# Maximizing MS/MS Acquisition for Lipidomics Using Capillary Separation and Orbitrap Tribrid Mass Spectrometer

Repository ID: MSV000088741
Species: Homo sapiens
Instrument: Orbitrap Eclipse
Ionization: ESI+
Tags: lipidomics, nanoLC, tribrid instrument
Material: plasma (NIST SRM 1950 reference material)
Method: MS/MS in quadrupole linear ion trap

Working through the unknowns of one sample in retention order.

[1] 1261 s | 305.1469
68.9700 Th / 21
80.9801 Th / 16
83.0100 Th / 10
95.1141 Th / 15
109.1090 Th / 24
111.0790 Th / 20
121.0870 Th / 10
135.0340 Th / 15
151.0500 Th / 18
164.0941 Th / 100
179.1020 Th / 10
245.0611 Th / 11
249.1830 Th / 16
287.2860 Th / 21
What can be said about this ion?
Best ion formula, uncertain: C14H22N2NaO4+. Another ion of the same compound would help confirm this.

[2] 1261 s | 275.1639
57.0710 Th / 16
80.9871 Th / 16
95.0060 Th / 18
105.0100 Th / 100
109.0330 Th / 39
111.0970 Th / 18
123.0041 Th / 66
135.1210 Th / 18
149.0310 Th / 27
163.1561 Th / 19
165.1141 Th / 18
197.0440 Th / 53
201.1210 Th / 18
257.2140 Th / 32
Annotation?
Unknown.

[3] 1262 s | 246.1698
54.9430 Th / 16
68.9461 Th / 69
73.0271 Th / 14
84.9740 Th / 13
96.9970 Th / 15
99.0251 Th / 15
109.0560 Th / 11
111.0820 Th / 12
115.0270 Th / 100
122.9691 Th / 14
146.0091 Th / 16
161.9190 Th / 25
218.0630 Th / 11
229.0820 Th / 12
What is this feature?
Best ion formula, uncertain: C12H24NO4+. Some main peaks are unassigned, so the spectrum may be mixed.

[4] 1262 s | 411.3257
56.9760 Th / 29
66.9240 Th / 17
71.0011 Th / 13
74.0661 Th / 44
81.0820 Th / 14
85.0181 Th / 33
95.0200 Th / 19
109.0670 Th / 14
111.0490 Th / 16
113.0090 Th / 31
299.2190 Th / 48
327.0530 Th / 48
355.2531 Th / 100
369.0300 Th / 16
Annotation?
Best ion formula, uncertain: C28H43O2+. This scan alone may not settle the call. Some main peaks are unassigned, so the spectrum may be mixed.

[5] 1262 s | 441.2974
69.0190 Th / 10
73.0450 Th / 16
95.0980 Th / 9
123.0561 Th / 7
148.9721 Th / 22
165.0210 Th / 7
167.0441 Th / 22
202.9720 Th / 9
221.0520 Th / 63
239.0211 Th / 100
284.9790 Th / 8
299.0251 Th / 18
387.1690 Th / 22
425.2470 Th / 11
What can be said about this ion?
Best ion formula, uncertain: C26H42NaO4+. Another ion of the same compound would help confirm this. Some main peaks are unassigned, so the spectrum may be mixed.

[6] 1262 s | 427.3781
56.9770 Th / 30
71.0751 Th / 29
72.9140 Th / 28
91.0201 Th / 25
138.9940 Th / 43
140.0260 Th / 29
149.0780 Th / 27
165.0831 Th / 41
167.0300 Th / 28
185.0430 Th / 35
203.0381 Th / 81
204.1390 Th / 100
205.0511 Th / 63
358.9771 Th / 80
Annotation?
The ion is C26H51O4+. This scan alone may not settle the call. Some main peaks are unassigned, so the spectrum may be mixed.

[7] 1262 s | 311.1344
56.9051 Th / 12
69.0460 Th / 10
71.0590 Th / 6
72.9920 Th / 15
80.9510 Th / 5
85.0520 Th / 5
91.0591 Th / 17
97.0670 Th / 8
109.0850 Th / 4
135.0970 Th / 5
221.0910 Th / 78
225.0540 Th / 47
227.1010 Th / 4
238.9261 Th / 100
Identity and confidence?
Likely siloxane background ion. This scan alone may not settle the call. Estimated probability 0.93.

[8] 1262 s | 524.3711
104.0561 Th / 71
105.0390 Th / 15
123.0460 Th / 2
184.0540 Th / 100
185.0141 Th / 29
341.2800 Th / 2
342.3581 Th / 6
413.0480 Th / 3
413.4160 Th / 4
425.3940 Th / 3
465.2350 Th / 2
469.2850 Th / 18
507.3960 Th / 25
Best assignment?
Best ion formula, uncertain: C26H55NO7P+. This scan alone may not settle the call. Some main peaks are unassigned, so the spectrum may be mixed.

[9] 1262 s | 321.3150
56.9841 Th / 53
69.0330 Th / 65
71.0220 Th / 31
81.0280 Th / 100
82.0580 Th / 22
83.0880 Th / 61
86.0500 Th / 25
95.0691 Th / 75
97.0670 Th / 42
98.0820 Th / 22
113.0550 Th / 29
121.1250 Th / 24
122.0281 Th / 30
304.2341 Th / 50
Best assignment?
No annotation.

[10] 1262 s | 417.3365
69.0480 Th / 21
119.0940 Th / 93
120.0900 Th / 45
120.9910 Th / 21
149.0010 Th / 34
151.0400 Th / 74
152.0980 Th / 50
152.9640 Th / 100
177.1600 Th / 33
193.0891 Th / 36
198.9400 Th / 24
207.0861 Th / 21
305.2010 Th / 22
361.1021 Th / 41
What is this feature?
Best ion formula, uncertain: C27H45O3+. Some main peaks are unassigned, so the spectrum may be mixed.

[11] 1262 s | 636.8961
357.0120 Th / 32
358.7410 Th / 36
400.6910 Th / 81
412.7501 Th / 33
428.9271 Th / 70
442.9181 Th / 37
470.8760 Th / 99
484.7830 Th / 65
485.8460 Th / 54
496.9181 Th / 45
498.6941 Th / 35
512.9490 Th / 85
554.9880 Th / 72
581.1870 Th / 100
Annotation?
Likely inorganic or metal-containing ion. Estimated probability 0.65.

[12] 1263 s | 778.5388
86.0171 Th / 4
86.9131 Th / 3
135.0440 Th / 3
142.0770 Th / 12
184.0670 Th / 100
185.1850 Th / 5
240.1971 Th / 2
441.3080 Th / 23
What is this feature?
Best ion formula, uncertain: C44H77NO8P+. Some main peaks are unassigned, so the spectrum may be mixed.

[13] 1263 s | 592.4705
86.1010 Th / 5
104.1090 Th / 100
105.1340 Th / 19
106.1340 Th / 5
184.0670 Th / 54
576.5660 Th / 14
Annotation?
Best ion formula, uncertain: C32H67NO6P+. This scan alone may not settle the call. Some main peaks are unassigned, so the spectrum may be mixed.

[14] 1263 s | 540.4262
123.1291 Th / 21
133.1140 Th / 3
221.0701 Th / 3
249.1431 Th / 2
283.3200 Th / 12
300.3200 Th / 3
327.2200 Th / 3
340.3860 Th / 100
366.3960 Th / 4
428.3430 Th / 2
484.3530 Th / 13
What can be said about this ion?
The ion is C31H58NO6+. This scan alone may not settle the call. Some main peaks are unassigned, so the spectrum may be mixed.

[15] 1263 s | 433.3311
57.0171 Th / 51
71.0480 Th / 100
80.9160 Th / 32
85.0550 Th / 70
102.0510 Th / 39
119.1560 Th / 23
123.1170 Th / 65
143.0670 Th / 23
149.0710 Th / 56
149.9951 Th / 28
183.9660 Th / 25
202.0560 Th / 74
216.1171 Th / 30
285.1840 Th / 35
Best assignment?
Best ion formula, uncertain: C27H45O4+. Some main peaks are unassigned, so the spectrum may be mixed.

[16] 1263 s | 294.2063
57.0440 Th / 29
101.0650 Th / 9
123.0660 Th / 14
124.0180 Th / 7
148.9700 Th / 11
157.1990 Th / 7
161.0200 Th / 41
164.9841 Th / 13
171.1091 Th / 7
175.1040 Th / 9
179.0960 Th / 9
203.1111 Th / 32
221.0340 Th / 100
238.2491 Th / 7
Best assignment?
Best ion formula, uncertain: C17H28NO3+. Some main peaks are unassigned, so the spectrum may be mixed.

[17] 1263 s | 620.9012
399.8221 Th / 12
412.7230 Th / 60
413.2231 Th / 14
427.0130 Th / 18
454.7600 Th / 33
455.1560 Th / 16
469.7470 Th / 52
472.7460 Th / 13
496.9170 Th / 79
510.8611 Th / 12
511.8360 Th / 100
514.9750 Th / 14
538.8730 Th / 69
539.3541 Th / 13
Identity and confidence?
Likely inorganic or metal-containing ion. Estimated probability 0.65.

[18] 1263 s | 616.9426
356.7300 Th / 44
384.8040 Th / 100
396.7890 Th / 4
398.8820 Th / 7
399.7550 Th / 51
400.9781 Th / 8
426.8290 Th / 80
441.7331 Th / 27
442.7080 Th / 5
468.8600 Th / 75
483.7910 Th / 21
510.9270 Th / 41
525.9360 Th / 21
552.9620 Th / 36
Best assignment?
Likely inorganic or metal-containing ion. Estimated probability 0.65.

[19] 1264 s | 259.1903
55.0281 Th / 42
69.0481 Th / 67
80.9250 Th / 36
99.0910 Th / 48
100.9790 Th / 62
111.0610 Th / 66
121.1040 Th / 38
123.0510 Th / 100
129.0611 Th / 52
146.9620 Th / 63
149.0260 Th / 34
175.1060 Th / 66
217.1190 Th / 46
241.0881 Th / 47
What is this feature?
No annotation.

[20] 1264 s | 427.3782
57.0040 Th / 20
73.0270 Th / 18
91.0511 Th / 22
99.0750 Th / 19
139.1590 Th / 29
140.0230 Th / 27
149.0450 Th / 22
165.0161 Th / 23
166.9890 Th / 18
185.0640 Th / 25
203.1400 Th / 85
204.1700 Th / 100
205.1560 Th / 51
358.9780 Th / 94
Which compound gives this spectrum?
The ion is C26H51O4+. This scan alone may not settle the call. Some main peaks are unassigned, so the spectrum may be mixed.

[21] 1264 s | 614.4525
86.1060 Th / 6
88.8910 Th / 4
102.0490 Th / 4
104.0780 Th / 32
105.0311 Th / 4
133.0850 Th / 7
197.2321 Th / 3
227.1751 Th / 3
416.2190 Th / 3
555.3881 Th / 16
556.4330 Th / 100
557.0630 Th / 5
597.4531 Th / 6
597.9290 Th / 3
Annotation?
The ion is C32H66NNaO6P+. This scan alone may not settle the call. Some main peaks are unassigned, so the spectrum may be mixed.

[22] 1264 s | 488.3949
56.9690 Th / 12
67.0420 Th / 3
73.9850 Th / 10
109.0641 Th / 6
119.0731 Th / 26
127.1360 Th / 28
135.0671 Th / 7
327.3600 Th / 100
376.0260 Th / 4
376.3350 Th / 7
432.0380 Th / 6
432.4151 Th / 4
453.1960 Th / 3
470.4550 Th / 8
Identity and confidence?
Best ion formula, uncertain: C27H54NO6+. Estimated probability 0.66.

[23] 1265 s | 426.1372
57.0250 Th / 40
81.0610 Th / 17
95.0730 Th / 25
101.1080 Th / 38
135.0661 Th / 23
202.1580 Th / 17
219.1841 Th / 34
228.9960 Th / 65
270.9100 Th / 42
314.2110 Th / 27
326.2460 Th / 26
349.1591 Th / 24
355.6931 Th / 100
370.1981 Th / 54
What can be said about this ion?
Unassigned.

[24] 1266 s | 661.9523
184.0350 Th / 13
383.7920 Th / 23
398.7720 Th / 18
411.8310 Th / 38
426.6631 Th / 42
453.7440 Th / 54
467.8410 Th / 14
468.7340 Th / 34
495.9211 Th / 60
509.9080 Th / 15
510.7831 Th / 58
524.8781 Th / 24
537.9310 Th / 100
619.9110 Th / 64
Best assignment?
Likely inorganic or metal-containing ion. Estimated probability 0.65.

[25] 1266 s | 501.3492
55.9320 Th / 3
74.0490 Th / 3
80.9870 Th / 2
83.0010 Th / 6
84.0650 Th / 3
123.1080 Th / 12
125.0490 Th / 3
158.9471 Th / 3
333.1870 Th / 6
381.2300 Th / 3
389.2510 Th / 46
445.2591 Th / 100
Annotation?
The ion is C31H50O3P+. This scan alone may not settle the call. Some main peaks are unassigned, so the spectrum may be mixed.

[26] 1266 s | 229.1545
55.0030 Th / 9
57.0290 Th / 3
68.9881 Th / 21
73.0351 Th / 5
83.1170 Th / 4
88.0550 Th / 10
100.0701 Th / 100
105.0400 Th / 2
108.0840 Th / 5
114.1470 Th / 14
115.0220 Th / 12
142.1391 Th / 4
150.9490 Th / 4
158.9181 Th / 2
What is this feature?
Best ion formula, uncertain: C11H21N2O3+. This scan alone may not settle the call. Some main peaks are unassigned, so the spectrum may be mixed.

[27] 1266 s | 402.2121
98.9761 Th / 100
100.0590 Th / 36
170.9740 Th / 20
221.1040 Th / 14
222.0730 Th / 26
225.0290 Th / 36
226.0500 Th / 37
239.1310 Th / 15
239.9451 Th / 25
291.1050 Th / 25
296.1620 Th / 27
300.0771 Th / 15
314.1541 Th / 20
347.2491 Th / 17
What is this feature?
Likely siloxane background ion. This scan alone may not settle the call. Estimated probability 0.93.

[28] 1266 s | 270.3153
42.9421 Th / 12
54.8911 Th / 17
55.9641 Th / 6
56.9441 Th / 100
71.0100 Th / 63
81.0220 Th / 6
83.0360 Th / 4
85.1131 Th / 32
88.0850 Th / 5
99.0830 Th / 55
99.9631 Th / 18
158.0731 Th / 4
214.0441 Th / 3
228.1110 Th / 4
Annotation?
Best ion formula, uncertain: C18H40N+. Some main peaks are unassigned, so the spectrum may be mixed.

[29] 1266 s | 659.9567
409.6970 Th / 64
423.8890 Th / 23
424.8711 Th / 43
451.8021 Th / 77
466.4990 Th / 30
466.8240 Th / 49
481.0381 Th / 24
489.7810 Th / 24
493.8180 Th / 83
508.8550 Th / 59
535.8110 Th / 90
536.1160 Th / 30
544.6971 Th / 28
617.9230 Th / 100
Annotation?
Likely inorganic or metal-containing ion. Estimated probability 0.65.
